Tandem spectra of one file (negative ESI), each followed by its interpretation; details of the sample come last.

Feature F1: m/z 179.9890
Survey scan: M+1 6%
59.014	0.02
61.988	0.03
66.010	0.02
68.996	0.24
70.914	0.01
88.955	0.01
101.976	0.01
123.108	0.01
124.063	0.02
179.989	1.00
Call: Tentative composition C3F6NO-. This scan alone may not settle the call. Confidence 0.77. tR 11.9 min. Collision energy 77.
Assigned peaks: m/z 179.989 precursor; m/z 68.996 CF3- (loss of C2F3NO)

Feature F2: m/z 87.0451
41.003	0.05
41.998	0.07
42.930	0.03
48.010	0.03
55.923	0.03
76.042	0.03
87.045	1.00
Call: Tentative composition C4H7O2-. The spectrum may be mixed. tR 11.9 min. Collision energy 77.

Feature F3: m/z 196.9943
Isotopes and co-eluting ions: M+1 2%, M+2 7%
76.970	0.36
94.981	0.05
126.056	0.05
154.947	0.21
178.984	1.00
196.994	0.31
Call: Reads as inorganic or metal-containing ion. Confidence 0.80. tR 11.9 min. Collision energy 77.

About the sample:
Organism or sample type: Mus musculus
Acquired on: Thermo orbitrap exploris 240
Study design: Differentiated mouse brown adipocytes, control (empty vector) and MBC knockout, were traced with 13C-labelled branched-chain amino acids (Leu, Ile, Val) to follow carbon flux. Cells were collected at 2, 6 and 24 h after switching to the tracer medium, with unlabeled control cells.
This injection: material: differentiated brown adipocytes; time: 2 h; treatment: 13C-labelled BCAA (Leu, Ile, Val) tracer; genotype: control (empty vector); chromatography: HILIC; ACQUITY UPLC BEH Amide (100 × 2.1mm, 1.7um)
Study: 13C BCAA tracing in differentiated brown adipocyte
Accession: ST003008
